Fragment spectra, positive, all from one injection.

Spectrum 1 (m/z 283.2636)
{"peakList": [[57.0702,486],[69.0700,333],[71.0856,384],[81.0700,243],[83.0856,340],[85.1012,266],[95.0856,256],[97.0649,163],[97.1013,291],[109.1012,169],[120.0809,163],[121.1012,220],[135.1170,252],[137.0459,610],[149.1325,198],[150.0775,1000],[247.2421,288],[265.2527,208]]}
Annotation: Neutral losses: H2O to 265.2527, 2 H2O to 247.2421. Low-mass fragments fit 109.1012 C8H13+, 97.1013 C7H13+, 97.0649 C6H9O+, 95.0856 C7H11+, 85.1012 C6H13+, 83.0856 C6H11+, 81.0700 C6H9+, 71.0856 C5H11+, 69.0700 C5H9+, 57.0702 C4H9+. No confident formula. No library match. RT = 0.6 min

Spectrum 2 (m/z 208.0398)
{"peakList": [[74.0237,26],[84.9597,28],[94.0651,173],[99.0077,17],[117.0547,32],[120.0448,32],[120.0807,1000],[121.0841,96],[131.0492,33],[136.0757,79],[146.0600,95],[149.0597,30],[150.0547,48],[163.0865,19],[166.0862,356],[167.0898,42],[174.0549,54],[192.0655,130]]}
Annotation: No confident formula. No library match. RT = 0.6 min

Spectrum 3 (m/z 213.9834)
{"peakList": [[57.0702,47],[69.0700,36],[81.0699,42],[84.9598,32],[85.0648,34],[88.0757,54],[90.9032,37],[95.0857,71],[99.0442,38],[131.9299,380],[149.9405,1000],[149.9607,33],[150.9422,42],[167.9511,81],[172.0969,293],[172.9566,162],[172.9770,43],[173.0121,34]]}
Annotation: No confident formula. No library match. RT = 0.7 min

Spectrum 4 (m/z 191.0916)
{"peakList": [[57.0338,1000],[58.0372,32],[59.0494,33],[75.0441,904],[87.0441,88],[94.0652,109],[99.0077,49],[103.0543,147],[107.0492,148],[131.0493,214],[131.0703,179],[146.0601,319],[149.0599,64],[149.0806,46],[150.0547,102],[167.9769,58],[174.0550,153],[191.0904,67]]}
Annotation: C8H15O5+; most likely C8H14O5 as [M+H]+. No structure assigned. RT = 0.7 min.
Fragment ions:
  191.0904 precursor
  149.0806 C6H13O4+ (loss of C2H2O)
  131.0703 C6H11O3+ (loss of C2H4O2)
  107.0492 C7H7O+ (loss of CH8O4)
  99.0077 C4H3O3+ (loss of C4H12O2)
  87.0441 C4H7O2+
  75.0441 C3H7O2+
  57.0338 C3H5O+

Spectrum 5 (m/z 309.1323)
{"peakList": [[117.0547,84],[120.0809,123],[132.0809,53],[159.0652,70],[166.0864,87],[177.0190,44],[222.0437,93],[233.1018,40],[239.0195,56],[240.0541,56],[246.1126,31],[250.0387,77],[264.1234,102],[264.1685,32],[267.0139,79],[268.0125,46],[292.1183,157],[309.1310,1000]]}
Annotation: Low-mass fragments fit 159.0652 C7H11O4+, 132.0809 C9H10N+, 120.0809 C8H10N+, 117.0547 C5H9O3+. Often a marker: 120.0809 (phenylalanine immonium); isomers are possible. No confident formula. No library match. RT = 0.7 min

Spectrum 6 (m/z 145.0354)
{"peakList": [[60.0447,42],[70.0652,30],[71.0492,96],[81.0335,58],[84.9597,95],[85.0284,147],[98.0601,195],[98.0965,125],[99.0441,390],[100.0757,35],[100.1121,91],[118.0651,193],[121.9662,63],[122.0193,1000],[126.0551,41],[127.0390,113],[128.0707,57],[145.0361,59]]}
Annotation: Low-mass fragments fit 99.0441 C5H7O2+, 85.0284 C4H5O2+, 81.0335 C5H5O+, 71.0492 C4H7O+. No confident formula. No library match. RT = 0.7 min

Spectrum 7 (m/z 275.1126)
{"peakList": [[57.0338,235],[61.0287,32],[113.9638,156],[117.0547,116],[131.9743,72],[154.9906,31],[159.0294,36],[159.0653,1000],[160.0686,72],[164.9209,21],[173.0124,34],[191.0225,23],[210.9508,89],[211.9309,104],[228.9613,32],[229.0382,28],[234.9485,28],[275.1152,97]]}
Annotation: Ranked ion formulas (unconfirmed): C12H19O7+ 0.59. Top candidate: [M+H]+ of C12H18O7. If C12H19O7+: peaks explained: 159.0653 C7H11O4+, 117.0547 C5H9O3+, 57.0338 C3H5O+. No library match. RT = 0.7 min

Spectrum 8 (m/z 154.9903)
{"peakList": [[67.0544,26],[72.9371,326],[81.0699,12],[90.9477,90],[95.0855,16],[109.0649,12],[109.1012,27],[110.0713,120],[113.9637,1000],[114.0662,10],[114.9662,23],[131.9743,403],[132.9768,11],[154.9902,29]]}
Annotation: Reads as inorganic or metal-containing ion. RT = 0.7 min

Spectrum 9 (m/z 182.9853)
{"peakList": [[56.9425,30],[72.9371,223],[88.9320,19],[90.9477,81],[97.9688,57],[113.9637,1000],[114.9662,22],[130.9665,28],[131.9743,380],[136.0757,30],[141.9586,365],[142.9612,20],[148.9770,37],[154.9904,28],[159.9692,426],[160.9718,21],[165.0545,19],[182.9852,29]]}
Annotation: Reads as inorganic or metal-containing ion. RT = 0.7 min

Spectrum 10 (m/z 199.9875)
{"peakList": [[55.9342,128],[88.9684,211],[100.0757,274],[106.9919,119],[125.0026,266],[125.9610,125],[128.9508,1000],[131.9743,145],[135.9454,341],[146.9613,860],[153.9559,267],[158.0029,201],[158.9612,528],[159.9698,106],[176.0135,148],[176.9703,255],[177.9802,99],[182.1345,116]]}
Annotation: Reads as inorganic or metal-containing ion. RT = 0.7 min

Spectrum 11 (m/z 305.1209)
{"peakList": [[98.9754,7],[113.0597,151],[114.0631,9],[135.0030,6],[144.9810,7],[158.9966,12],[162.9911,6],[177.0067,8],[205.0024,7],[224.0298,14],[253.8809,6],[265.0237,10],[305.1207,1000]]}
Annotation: Low-mass fragments fit 113.0597 C6H9O2+. Ranked ion formulas (unconfirmed): C17H21O3S+ 0.18. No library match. RT = 0.7 min

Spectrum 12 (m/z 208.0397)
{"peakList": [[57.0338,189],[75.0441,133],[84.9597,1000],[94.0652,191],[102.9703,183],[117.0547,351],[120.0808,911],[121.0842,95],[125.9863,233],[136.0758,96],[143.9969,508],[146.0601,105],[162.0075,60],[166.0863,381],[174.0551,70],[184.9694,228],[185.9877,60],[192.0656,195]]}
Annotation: Low-mass fragments fit 117.0547 C5H9O3+, 75.0441 C3H7O2+, 57.0338 C3H5O+. No confident formula. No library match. RT = 0.7 min

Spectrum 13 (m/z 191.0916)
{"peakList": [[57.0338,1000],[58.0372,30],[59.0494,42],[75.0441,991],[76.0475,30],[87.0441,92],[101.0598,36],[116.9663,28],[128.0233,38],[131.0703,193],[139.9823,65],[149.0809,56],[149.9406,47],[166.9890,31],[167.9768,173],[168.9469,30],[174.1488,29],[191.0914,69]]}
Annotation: C8H15O5+; most likely C8H14O5 as [M+H]+. No structure assigned. RT = 0.8 min.
Fragment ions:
  191.0914 precursor
  149.0809 C6H13O4+ (loss of C2H2O)
  131.0703 C6H11O3+ (loss of C2H4O2)
  87.0441 C4H7O2+
  75.0441 C3H7O2+
  59.0494 C3H7O+
  57.0338 C3H5O+

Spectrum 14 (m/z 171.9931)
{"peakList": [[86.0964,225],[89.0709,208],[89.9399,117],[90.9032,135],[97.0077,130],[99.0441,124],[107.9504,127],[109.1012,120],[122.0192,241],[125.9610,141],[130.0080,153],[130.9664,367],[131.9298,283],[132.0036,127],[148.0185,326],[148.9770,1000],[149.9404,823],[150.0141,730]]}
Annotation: Reads as inorganic or metal-containing ion. RT = 0.8 min

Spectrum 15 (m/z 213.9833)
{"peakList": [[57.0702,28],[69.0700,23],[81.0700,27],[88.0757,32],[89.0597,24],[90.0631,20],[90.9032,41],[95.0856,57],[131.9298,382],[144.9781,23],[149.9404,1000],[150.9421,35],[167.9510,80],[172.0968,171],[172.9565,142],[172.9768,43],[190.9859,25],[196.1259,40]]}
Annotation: No confident formula. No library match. RT = 0.8 min

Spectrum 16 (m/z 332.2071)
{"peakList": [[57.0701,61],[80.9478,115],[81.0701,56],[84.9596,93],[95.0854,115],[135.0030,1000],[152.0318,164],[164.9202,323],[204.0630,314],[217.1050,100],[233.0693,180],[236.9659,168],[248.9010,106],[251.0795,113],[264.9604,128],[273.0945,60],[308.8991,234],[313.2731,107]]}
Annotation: Best ion formula, uncertain: C16H30NO6+. The call may need more than this one scan. Some main peaks are unassigned, so the spectrum may be mixed. RT = 0.8 min

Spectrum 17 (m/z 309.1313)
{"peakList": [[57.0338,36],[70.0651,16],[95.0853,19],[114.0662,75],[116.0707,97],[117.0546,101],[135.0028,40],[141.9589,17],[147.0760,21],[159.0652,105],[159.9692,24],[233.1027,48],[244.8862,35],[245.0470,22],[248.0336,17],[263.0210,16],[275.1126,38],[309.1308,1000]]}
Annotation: Low-mass fragments fit 147.0760 C5H11N2O3+, 117.0546 C5H9O3+, 116.0707 C5H10NO2+, 114.0662 C4H8N3O+, 95.0853 C7H11+, 70.0651 C4H8N+, 57.0338 C3H5O+. Often a marker: 70.0651 (proline immonium); isomers are possible. No confident formula. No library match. RT = 0.8 min

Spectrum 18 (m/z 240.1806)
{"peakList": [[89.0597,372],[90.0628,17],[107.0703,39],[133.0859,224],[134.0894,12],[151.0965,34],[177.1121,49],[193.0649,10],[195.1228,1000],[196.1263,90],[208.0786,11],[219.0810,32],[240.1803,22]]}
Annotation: [M+NH4]+ of C10H22O5, probably 3,6,9,12-Tetraoxatetradecan-1-ol, CCOCCOCCOCCOCCO. Class: Organooxygen compounds. RT = 0.8 min.
Ranked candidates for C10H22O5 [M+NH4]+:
  3,6,9,12-Tetraoxatetradecan-1-ol, CCOCCOCCOCCOCCO: 0.73
  not listed: 0.27
Fragment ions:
  240.1803 precursor
  195.1228 C8H19O5+ (loss of C2H7N)
  177.1121 C8H17O4+ (loss of C2H9NO)
  89.0597 C4H9O2+

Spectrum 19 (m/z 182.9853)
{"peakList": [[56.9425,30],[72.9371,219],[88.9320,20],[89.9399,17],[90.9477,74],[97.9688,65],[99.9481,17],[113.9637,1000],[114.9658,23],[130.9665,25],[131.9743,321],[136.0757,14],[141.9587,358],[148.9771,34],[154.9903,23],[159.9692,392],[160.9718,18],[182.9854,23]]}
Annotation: Reads as inorganic or metal-containing ion. RT = 0.8 min

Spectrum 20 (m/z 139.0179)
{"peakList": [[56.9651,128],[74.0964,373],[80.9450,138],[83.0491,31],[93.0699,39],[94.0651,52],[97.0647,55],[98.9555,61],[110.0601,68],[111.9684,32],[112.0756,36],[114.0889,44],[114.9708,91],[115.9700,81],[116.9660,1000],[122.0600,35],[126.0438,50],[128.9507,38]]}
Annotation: No confident formula. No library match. RT = 0.8 min

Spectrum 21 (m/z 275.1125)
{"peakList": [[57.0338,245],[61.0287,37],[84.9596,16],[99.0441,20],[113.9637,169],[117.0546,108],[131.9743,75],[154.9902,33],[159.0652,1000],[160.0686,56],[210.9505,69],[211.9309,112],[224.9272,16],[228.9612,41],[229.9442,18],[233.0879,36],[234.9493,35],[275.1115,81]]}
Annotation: Low-mass fragments fit 159.0652 C7H11O4+, 117.0546 C5H9O3+, 57.0338 C3H5O+. Ranked ion formulas (unconfirmed): C12H19O7+ 0.43. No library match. RT = 0.8 min

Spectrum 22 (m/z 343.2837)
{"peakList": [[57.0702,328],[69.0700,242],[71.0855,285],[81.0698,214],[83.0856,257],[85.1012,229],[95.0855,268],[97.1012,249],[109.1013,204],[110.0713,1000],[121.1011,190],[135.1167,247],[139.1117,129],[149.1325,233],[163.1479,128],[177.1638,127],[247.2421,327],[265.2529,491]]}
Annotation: The ion is C20H39O4+. Class: Fatty Acyls. RT = 0.8 min.
Fragment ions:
  265.2529 C18H33O+ (loss of C2H6O3)
  247.2421 C18H31+ (loss of C2H8O4)
  177.1638 C13H21+
  163.1479 C12H19+
  149.1325 C11H17+
  139.1117 C9H15O+
  135.1167 C10H15+
  121.1011 C9H13+
  109.1013 C8H13+
  97.1012 C7H13+
  95.0855 C7H11+
  85.1012 C6H13+
  83.0856 C6H11+
  81.0698 C6H9+
  71.0855 C5H11+
  69.0700 C5H9+
  57.0702 C4H9+

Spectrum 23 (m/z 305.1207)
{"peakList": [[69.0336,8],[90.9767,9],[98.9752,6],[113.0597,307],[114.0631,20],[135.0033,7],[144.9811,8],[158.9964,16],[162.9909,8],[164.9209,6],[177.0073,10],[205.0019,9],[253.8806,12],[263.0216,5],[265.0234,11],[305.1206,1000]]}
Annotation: Low-mass fragments fit 113.0597 C6H9O2+. Ranked ion formulas (unconfirmed): C17H21O3S+ 0.10. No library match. RT = 0.8 min

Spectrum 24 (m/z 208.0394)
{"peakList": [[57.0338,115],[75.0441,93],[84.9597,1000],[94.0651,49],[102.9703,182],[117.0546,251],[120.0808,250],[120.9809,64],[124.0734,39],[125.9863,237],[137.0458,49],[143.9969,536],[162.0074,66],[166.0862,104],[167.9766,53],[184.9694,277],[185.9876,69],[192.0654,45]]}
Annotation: Low-mass fragments fit 117.0546 C5H9O3+, 75.0441 C3H7O2+, 57.0338 C3H5O+. No confident formula. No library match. RT = 0.8 min

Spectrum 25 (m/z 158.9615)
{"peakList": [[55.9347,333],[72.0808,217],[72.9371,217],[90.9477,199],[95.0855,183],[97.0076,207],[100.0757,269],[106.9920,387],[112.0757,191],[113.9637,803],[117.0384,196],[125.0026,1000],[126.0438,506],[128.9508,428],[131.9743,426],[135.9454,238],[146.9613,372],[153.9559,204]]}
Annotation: Reads as inorganic or metal-containing ion. RT = 0.8 min

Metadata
Sample origin: Baboon
MS platform: Q Exactive
Study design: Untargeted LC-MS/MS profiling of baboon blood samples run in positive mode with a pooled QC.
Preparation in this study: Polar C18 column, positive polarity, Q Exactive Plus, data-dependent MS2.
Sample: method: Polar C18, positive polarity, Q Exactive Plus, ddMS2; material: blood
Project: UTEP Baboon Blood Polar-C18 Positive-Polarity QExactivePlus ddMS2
